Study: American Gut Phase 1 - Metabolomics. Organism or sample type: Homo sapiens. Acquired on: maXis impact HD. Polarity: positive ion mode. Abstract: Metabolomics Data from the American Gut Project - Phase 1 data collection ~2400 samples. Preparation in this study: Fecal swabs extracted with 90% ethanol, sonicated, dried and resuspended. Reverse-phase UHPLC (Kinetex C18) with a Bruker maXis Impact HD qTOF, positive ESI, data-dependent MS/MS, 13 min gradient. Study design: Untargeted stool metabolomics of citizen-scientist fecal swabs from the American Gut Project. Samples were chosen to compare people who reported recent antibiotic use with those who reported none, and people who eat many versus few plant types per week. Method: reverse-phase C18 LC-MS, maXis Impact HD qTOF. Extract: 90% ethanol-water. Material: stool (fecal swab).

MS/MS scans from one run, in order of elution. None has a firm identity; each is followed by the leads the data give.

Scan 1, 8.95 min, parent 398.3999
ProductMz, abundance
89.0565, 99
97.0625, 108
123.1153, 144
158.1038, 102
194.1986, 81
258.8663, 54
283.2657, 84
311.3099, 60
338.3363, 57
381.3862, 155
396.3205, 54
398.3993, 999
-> Tentative composition C25H52NO2+. A better scan would help confirm this.

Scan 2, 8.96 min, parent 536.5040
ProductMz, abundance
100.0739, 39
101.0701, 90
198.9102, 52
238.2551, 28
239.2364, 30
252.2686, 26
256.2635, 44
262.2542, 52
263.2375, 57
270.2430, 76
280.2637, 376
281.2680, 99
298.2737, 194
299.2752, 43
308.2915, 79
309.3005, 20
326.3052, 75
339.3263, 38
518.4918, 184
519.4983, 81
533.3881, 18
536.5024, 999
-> The ion is C34H66NO3+.

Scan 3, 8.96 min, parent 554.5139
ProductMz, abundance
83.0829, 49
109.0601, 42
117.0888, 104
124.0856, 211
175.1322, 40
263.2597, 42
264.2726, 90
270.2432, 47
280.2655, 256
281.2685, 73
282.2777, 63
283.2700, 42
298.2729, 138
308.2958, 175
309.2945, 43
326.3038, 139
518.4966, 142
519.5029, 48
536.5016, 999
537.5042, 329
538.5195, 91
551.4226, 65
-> Likely formula C34H67NO4 ([M+H]+, ion C34H68NO4+). Likely class: Sphingolipids.
Peak formulas, by exact mass: m/z 536.5016 C34H66NO3+ loss of H2O; m/z 326.3038 C20H40NO2+; m/z 298.2729 C18H36NO2+; m/z 282.2777 C18H36NO+

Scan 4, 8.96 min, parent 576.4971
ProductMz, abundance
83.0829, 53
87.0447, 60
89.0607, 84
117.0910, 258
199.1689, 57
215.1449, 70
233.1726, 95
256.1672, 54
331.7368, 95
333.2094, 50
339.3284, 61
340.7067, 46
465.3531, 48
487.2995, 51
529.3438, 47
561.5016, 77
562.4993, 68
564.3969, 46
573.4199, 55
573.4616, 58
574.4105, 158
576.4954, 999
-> The ion is C34H67NNaO4+. Another ion of the same compound would help confirm this.

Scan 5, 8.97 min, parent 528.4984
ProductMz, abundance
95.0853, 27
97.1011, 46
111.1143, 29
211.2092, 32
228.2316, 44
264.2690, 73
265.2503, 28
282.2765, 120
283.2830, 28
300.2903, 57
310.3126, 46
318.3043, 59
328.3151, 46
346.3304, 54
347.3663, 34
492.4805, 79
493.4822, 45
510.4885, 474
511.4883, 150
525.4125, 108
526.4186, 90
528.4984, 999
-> The ion is C32H66NO4+.

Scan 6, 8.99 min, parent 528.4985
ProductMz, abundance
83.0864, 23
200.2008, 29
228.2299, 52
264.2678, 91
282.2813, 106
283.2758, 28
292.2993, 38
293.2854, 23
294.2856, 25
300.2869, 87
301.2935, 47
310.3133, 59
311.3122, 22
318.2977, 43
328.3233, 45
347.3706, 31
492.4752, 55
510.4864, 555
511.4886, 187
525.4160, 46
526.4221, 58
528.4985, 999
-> Likely formula C32H65NO4 ([M+H]+, ion C32H66NO4+). A better scan would help confirm this.
Peak formulas, by exact mass: m/z 528.4985 C32H66NO4+ (precursor); m/z 510.4864 C32H64NO3+ loss of H2O; m/z 492.4752 C32H62NO2+ loss of 2 H2O; m/z 318.2977 C18H40NO3+; m/z 300.2869 C18H38NO2+; m/z 264.2678 C18H34N+; m/z 228.2299 C14H30NO+; m/z 200.2008 C12H26NO+

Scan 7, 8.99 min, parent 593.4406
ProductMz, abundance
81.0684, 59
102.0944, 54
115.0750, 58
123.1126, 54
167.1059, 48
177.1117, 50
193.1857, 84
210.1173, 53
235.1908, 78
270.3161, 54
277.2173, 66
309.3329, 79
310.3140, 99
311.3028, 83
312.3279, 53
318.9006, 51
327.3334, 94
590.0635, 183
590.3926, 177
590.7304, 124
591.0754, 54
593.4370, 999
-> Low-mass fragments fit 115.0750 C6H11O2+.

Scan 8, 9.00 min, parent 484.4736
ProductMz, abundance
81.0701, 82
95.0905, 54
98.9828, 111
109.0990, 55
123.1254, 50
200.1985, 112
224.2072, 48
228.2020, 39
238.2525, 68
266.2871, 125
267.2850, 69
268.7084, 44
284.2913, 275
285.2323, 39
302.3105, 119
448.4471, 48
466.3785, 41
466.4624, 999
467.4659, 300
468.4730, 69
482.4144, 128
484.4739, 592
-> Mass differences fit H2O to 466.4624. Low-mass fragments fit 81.0701 C6H9+.

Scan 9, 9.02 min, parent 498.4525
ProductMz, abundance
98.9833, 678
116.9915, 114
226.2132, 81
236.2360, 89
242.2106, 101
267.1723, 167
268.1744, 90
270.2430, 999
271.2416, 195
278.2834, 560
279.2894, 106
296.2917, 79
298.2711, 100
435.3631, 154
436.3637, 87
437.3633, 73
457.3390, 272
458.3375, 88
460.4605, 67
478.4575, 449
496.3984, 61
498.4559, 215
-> Tentative composition C30H60NO4+. A better scan would help confirm this.

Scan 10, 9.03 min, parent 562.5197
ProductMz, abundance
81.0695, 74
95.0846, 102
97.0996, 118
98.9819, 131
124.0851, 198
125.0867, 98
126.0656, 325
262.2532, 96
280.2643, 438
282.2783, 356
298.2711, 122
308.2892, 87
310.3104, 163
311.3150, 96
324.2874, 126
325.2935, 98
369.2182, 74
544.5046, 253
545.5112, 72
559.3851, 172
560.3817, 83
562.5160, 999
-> Tentative composition C36H68NO3+.

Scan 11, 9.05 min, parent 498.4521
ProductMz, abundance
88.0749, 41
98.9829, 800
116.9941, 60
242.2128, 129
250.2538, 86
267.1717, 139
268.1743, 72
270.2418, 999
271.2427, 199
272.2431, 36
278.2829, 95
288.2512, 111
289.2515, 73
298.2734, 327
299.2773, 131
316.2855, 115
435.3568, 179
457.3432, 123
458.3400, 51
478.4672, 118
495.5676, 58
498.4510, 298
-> Tentative composition C30H60NO4+.

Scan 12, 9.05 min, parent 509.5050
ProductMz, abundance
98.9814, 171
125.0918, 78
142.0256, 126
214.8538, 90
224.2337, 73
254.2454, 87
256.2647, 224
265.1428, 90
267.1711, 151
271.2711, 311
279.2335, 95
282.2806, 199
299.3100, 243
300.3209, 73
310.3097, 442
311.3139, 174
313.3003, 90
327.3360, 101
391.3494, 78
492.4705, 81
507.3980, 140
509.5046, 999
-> Unassigned.

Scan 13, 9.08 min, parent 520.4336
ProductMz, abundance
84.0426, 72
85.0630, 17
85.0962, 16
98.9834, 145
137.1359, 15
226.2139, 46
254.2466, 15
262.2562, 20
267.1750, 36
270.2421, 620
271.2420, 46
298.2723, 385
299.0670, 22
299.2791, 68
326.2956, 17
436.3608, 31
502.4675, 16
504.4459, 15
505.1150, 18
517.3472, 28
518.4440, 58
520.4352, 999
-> Tentative formulas, best first: C32H58NO4+ (47% of fragment height).

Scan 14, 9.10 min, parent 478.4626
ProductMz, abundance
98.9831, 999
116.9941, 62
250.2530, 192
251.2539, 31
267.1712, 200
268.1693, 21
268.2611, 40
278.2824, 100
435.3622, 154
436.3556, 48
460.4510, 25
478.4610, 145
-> Tentative composition C31H60NO2+. May be an in-source fragment. Some main peaks are unassigned, so the spectrum may be mixed.

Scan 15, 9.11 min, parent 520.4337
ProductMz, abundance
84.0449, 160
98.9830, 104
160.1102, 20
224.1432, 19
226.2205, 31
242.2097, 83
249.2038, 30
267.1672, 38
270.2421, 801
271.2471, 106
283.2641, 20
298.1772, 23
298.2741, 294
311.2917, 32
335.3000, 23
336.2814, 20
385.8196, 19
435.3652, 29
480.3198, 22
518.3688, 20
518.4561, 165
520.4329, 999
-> Tentative composition C30H59NNaO4+. Another ion of the same compound would help confirm this.
Peak formulas, by exact mass: m/z 520.4329 C30H59NNaO4+ (precursor); m/z 311.2917 C20H39O2+; m/z 270.2421 C16H32NO2+; m/z 242.2097 C14H28NO2+

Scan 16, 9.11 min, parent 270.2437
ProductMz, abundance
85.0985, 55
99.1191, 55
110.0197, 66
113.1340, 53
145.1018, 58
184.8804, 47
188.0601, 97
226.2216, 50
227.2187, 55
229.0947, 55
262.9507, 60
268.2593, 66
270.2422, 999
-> Tentative composition C16H32NO2+. A better scan would help confirm this.

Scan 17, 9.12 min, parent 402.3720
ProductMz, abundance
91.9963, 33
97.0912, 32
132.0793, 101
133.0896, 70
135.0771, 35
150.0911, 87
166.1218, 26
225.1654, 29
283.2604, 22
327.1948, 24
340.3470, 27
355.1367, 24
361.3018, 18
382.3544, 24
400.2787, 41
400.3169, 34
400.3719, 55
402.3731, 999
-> Tentative composition C27H48NO+. A better scan would help confirm this.

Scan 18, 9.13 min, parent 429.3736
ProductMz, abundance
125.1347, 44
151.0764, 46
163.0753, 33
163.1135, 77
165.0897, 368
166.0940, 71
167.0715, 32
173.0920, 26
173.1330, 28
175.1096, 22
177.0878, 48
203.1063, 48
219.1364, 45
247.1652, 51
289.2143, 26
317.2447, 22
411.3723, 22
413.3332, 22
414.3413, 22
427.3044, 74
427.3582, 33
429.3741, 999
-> Tentative formulas, best first: C29H49O2+ (39% of fragment height).

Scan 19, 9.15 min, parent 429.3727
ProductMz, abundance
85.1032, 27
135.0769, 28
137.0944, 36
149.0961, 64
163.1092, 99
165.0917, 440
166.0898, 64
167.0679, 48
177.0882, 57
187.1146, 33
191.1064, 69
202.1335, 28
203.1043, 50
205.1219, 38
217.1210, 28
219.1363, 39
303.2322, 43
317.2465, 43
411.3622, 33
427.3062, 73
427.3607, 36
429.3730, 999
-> The ion is C29H49O2+.

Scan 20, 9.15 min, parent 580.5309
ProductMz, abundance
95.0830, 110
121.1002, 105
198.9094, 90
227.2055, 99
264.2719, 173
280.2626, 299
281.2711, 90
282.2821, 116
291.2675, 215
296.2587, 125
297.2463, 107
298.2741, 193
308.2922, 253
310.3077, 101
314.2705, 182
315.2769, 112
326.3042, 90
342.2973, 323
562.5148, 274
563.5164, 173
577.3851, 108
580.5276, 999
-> Tentative composition C36H70NO4+.

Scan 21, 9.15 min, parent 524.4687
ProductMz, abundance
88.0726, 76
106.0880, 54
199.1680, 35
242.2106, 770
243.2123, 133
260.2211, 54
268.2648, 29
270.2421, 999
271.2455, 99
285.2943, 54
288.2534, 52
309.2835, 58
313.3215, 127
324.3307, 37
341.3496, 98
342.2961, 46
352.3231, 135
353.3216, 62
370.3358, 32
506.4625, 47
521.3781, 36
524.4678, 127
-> Tentative formulas, best first: C32H62NO4+ (35% of fragment height).

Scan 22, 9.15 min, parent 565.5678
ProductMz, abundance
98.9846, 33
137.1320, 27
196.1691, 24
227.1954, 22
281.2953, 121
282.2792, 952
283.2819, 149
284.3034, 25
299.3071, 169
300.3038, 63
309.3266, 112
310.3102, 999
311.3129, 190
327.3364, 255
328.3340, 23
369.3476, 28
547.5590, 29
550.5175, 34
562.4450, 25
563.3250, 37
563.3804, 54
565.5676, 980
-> Tentative formulas, best first: C36H73N2O2+ (43% of fragment height).
